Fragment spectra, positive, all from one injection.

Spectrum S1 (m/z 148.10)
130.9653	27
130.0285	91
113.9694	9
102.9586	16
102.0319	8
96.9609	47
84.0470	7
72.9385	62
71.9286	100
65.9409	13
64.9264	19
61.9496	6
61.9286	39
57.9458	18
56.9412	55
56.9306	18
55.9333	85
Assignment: Likely inorganic or metal-containing ion. A better scan would help confirm this. Elutes at 1201 s.

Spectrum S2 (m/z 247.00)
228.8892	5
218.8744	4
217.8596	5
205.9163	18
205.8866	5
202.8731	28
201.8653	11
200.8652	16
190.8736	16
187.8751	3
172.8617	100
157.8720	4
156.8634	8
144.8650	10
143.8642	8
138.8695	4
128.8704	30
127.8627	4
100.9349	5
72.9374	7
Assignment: Likely inorganic or metal-containing ion. A better scan would help confirm this. Elutes at 1202 s.

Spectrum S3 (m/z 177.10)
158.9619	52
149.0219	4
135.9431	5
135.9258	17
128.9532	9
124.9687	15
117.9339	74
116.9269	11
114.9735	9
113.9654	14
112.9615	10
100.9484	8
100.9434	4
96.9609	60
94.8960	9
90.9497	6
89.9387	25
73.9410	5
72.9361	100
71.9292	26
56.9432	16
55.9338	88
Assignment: Likely inorganic or metal-containing ion. Elutes at 1201 s.

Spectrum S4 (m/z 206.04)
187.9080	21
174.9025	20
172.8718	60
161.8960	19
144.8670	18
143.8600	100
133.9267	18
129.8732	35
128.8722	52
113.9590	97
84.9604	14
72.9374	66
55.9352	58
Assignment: Likely inorganic or metal-containing ion. A better scan would help confirm this. Elutes at 1200 s.

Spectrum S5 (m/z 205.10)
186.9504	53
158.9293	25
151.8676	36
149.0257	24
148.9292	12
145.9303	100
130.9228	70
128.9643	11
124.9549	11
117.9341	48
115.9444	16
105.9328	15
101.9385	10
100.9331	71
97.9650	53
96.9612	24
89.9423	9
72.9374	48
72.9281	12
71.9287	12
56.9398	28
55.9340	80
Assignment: Likely inorganic or metal-containing ion. A better scan would help confirm this. Elutes at 1201 s.

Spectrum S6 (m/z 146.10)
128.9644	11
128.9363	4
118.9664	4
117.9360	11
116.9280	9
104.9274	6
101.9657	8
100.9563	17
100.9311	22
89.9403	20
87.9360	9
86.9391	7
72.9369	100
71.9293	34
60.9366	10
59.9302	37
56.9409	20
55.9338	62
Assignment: Likely inorganic or metal-containing ion. Elutes at 1201 s.

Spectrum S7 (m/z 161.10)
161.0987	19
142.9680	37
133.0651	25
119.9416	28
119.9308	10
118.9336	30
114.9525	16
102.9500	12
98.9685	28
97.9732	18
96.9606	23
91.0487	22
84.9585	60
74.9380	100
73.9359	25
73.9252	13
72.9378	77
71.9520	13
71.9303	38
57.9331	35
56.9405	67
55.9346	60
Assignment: Likely inorganic or metal-containing ion. Elutes at 1201 s.

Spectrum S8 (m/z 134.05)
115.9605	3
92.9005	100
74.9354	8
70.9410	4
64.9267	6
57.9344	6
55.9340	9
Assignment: Likely inorganic or metal-containing ion. Elutes at 1201 s.

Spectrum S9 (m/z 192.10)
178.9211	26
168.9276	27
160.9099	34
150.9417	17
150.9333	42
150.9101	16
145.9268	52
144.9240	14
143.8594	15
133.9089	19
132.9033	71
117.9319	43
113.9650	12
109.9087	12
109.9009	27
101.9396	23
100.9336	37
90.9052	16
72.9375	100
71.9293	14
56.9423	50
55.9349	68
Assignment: Likely inorganic or metal-containing ion. Elutes at 1201 s.

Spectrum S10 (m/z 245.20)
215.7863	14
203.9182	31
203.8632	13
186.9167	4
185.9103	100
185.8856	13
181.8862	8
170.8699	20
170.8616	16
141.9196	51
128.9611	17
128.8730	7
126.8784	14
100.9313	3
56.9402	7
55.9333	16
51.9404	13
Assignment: Likely inorganic or metal-containing ion. Elutes at 1202 s.

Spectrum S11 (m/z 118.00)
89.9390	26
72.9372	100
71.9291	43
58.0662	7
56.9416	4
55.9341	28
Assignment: Likely inorganic or metal-containing ion. Elutes at 1201 s.

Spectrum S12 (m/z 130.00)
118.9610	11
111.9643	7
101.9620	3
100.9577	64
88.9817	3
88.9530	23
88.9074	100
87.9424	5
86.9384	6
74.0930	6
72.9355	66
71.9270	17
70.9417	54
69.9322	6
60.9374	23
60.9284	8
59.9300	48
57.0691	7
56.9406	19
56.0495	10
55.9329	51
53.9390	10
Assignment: Likely inorganic or metal-containing ion. Elutes at 1202 s.

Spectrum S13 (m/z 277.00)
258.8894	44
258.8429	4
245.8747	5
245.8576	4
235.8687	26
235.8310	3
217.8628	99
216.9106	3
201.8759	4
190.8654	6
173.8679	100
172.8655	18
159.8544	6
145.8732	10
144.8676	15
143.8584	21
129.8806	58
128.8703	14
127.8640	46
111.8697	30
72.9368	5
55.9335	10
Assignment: Likely inorganic or metal-containing ion. Elutes at 1202 s.

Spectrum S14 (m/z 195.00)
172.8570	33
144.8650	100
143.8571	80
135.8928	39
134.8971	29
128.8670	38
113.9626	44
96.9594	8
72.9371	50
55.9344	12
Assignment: Likely inorganic or metal-containing ion. A better scan would help confirm this. Elutes at 1202 s.

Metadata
Organism: Mus musculus
MS platform: ABI Sciex 5600 TripleTOF
Genotype: wild type
Material: serum
Treatment: untreated control
This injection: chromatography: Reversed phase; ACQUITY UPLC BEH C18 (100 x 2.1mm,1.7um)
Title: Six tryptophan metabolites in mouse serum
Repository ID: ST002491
